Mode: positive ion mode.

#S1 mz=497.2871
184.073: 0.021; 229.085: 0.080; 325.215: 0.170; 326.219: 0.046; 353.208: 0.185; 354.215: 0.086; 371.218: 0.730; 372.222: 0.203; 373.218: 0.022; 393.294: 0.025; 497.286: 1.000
Ion C28H42NaO6+, likely [M+Na]+ of C28H42O6; structure open. Class: Prenol lipids. Estimated probability 0.84. It comes off at 6.3 min.
Peak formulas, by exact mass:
  325.215 C20H30NaO2+
  353.208 C21H30NaO3+
  371.218 C21H32NaO4+
  497.286 C28H42NaO6+ (precursor)

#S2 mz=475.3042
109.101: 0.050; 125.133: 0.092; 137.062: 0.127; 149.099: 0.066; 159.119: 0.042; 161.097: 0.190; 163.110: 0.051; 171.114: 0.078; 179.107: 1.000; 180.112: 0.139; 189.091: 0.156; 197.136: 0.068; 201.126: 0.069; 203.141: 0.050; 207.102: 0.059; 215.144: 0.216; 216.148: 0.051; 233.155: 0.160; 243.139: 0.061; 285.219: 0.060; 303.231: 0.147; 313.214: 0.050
Ion formula probably C28H43O6+. Estimated probability 0.80. It comes off at 6.4 min.
Peak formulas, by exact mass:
  109.101 C8H13+
  125.133 C9H17+
  161.097 C11H13O+
  179.107 C11H15O2+
  189.091 C12H13O2+
  207.102 C12H15O3+
  215.144 C15H19O+
  233.155 C15H21O2+
  243.139 C16H19O2+
  303.231 C20H31O2+

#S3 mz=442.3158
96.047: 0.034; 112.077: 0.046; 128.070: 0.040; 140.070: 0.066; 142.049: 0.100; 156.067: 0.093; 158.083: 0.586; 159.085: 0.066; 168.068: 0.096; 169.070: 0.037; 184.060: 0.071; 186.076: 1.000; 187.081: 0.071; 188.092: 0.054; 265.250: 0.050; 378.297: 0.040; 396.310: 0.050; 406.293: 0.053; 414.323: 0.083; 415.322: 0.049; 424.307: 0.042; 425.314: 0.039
Ion formula probably C24H44NO6+. Estimated probability 0.78. It comes off at 6.4 min.
Peak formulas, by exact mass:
  128.070 C6H10NO2+
  140.070 C7H10NO2+
  156.067 C7H10NO3+
  186.076 C8H12NO4+
  188.092 C8H14NO4+
  396.310 C23H42NO4+ loss of CH2O2
  414.323 C23H44NO5+ loss of CO
  424.307 C24H42NO5+ loss of H2O

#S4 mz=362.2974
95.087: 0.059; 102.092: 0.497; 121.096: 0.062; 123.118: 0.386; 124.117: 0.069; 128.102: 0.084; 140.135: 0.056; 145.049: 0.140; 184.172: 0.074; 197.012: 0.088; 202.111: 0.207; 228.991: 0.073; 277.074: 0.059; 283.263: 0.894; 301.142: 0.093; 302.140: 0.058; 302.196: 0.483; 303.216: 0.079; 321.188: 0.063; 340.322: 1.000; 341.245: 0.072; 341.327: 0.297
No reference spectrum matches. No confident formula. Low-mass fragments fit 123.118 C9H15+, 95.087 C7H11+. It comes off at 6.4 min.

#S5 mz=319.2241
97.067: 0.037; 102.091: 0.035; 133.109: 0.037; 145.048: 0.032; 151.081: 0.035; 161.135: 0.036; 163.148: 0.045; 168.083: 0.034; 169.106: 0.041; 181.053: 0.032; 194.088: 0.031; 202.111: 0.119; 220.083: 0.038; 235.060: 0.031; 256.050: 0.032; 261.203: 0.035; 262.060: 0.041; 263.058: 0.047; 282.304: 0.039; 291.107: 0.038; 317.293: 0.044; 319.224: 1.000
The ion is C18H32NaO3+. Another ion of the same compound would help confirm this. It comes off at 6.5 min.

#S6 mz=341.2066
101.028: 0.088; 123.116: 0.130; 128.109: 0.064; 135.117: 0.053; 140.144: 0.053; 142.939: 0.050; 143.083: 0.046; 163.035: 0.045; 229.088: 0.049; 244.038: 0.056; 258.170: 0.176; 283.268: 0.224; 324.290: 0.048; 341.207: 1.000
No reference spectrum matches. No confident formula. Low-mass fragments fit 140.144 C9H18N+, 135.117 C10H15+. It comes off at 6.5 min.

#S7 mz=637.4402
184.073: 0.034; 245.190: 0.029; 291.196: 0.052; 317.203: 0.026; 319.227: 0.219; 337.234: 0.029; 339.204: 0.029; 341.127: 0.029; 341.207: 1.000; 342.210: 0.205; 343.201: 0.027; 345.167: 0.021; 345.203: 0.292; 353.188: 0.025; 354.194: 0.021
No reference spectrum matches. Ranked ion formulas (unconfirmed): C33H62N2NaO8+ (92% of fragment height). It comes off at 6.5 min.

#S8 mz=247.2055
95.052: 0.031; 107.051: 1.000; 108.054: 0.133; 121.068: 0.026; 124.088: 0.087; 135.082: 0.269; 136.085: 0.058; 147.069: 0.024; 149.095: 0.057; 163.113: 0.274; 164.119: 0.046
Ion formula probably C17H27O+. Some main peaks are unassigned, so the spectrum may be mixed. It comes off at 6.6 min.

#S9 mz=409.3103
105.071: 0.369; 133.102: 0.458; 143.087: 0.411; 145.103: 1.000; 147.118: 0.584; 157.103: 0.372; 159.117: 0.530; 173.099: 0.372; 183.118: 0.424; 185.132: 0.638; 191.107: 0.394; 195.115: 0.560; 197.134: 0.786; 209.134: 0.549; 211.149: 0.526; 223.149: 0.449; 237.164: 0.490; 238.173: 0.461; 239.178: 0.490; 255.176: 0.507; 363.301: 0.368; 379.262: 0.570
Ion formula probably C28H41O2+. Estimated probability 0.79. It comes off at 6.7 min.
Peak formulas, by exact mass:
  105.071 C8H9+
  133.102 C10H13+
  147.118 C11H15+
  159.117 C12H15+
  183.118 C14H15+
  185.132 C14H17+
  191.107 C12H15O2+
  197.134 C15H17+
  209.134 C16H17+
  211.149 C16H19+
  223.149 C17H19+
  237.164 C18H21+
  238.173 C18H22+•
  255.176 C18H23O+

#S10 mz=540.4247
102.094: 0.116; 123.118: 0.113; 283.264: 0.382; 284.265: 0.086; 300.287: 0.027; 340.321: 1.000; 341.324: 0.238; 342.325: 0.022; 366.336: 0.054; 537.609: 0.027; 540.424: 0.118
Ion C31H58NO6+, likely [M+H]+ of C31H57NO6; structure open. Class: Fatty Acyls. Estimated probability 0.81. It comes off at 6.8 min.
Candidates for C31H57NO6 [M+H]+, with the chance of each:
  CCCCCCCCCCCCCCCC(=O)OCCN1C(C)(C)CC(OC(=O)CCC(=O)O)CC1(C)C (in silico), p=0.23
  other, p=0.77
Peak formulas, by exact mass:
  283.264 C18H35O2+
  340.321 C21H42NO2+
  366.336 C23H44NO2+
  540.424 C31H58NO6+ (precursor)

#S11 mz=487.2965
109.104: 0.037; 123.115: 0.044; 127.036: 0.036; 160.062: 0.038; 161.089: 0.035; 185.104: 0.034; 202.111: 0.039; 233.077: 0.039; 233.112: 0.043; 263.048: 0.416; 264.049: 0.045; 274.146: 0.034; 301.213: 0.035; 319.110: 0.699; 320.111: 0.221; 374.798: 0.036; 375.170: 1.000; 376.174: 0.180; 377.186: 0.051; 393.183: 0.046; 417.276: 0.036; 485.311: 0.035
Ion formula probably C29H44O4P+. This scan alone may not settle the call. It comes off at 6.8 min.

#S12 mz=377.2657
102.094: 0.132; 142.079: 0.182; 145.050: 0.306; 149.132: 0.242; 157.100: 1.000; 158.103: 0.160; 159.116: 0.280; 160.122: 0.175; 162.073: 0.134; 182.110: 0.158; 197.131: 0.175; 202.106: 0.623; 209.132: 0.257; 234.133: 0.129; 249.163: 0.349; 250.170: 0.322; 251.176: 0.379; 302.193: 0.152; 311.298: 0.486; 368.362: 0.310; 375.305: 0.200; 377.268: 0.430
The ion is C21H38NaO4+. Another ion of the same compound would help confirm this. Some main peaks are unassigned, so the spectrum may be mixed. It comes off at 6.9 min.

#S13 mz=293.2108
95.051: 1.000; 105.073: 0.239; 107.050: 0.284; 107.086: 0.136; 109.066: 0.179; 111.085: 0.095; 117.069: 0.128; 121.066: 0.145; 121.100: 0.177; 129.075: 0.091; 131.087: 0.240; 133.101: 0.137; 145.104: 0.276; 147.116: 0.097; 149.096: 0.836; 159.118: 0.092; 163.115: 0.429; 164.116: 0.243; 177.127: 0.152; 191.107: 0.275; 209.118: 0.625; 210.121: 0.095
The ion is C18H29O3+. Estimated probability 1.00. It comes off at 6.9 min.
Peak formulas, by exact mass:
  107.050 C7H7O+
  107.086 C8H11+
  109.066 C7H9O+
  117.069 C9H9+
  121.066 C8H9O+
  131.087 C10H11+
  133.101 C10H13+
  149.096 C10H13O+
  159.118 C12H15+
  177.127 C12H17O+
  191.107 C12H15O2+
  209.118 C12H17O3+ loss of C6H12

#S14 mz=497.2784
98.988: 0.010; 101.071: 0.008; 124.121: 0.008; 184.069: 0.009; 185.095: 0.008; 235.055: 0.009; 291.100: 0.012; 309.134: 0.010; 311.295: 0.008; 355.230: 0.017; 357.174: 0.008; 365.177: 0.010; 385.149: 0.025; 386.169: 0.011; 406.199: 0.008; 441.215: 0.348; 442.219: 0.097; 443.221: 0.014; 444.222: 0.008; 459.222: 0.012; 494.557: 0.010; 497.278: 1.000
Tentatively Cc1c(C)c(S(=O)(=O)NC(N)=NCCCC(N)C(=O)OC(C)(C)C)c(C)c2c1OC(C)(C)CC2 (C24H40N4O5S, [M+H]+). This scan alone may not settle the call. Estimated probability 0.53. It comes off at 7.0 min.
Candidates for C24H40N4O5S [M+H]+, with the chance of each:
  Cc1c(C)c(S(=O)(=O)NC(N)=NCCCC(N)C(=O)OC(C)(C)C)c(C)c2c1OC(C)(C)CC2, p=0.53
  other, p=0.47
Peak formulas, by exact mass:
  441.215 C20H33N4O5S+ loss of C4H8
  497.278 C24H41N4O5S+ (precursor)

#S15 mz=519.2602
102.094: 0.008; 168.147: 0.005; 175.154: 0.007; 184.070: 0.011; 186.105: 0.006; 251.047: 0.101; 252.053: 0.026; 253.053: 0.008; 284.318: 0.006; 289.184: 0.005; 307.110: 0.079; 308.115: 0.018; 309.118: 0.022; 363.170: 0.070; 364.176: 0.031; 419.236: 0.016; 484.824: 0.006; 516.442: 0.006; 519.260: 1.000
Ion formula probably C24H40N4NaO5S+. Another ion of the same compound would help confirm this. Estimated probability 0.62. It comes off at 7.0 min.
Peak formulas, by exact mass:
  168.147 C7H19N3Na+
  184.070 C5H11N3NaO3+
  186.105 C6H17N3NaS+
  289.184 C15H29O3S+
  519.260 C24H40N4NaO5S+ (precursor)

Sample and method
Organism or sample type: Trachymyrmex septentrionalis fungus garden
Instrument: maXis
Sample metadata: extract: dichloromethane:methanol 2:1; method: C18 reversed phase, ESI positive, maXis Q-TOF; material: fungus garden
Study: 3D Trachymyrmex septentrionalis fungus garden deconstruction
